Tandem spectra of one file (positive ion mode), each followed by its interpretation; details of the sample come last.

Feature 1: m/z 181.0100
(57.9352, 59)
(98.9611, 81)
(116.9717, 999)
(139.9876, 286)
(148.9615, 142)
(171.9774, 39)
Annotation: Likely inorganic or metal-containing ion. Estimated probability 0.80. Eluted at 618 s.

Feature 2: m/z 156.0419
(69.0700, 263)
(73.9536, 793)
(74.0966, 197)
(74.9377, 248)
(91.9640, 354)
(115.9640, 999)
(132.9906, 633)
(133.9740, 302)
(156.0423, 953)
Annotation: Likely inorganic or metal-containing ion. Estimated probability 0.80. Eluted at 618 s.

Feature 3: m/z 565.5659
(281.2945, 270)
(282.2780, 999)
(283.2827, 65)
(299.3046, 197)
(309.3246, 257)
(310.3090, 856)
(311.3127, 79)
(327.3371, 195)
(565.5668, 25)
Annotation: Likely N-[2-(hexadecanoylamino)ethyl]octadecanamide, CCCCCCCCCCCCCCCCCC(=O)NCCNC(=O)CCCCCCCCCCCCCCC or a close isomer (C36H72N2O2, [M+H]+). Likely class: Fatty Acyls. Estimated probability 0.73. Eluted at 619 s.
Annotated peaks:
565.5668 = precursor
327.3371 = C20H43N2O+
310.3090 = C20H40NO+
299.3046 = C18H39N2O+
282.2780 = C18H36NO+
281.2945 = C18H37N2+
Chance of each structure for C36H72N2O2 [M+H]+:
N-[2-(hexadecanoylamino)ethyl]octadecanamide, CCCCCCCCCCCCCCCCCC(=O)NCCNC(=O)CCCCCCCCCCCCCCC: 0.73
none of these: 0.27

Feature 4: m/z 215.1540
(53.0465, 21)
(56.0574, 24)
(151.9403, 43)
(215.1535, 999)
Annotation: Best ion formula, uncertain: C14H19N2+. Eluted at 619 s.

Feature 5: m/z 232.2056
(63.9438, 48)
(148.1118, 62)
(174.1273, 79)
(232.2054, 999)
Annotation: Likely formula C16H25N ([M+H]+, ion C16H26N+). Estimated probability 0.83. Eluted at 624 s.
Annotated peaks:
232.2054 = precursor
174.1273 = C12H16N+ loss of C4H10
148.1118 = C10H14N+ loss of C6H12

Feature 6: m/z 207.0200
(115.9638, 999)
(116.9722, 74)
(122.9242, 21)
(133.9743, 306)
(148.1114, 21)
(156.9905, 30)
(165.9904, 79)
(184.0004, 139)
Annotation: Likely inorganic or metal-containing ion. A better scan would help confirm this. Estimated probability 0.78. Eluted at 632 s.

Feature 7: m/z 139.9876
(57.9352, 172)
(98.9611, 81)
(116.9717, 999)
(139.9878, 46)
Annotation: Likely inorganic or metal-containing ion. Estimated probability 0.80. Eluted at 634 s.

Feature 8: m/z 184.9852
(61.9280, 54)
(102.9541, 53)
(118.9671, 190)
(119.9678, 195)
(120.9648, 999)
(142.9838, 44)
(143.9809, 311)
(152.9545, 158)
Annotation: Likely inorganic or metal-containing ion. Estimated probability 0.80. Eluted at 636 s.

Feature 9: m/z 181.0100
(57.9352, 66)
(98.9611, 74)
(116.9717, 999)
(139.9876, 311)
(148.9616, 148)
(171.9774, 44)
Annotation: Likely inorganic or metal-containing ion. Estimated probability 0.80. Eluted at 638 s.

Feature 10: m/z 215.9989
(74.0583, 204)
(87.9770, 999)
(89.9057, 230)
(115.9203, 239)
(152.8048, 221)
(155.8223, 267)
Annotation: Likely inorganic or metal-containing ion. Estimated probability 0.65. Eluted at 638 s.

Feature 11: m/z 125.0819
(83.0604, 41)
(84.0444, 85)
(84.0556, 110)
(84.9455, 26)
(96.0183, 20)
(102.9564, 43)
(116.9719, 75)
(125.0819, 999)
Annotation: Best ion formula, uncertain: C5H9N4+. Eluted at 640 s.

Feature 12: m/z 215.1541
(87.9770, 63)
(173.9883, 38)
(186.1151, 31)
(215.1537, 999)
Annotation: Best ion formula, uncertain: C14H19N2+. Another ion of the same compound would help confirm this. Eluted at 640 s.

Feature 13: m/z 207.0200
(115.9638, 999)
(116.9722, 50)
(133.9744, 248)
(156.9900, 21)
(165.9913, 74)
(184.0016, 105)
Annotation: Likely inorganic or metal-containing ion. A better scan would help confirm this. Estimated probability 0.78. Eluted at 642 s.

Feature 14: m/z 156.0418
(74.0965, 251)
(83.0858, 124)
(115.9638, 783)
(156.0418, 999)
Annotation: Likely inorganic or metal-containing ion. A better scan would help confirm this. Estimated probability 0.78. Eluted at 644 s.

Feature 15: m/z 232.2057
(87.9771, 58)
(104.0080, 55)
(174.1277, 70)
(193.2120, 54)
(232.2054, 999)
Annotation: Best ion formula, uncertain: C16H26N+. Eluted at 646 s.

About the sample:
Species: Rattus
Instrument: Q Exactive
Preparation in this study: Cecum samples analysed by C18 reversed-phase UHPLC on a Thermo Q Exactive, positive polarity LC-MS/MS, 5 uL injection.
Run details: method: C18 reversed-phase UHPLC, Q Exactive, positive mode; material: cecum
Data set: SEED - Rat Cecum
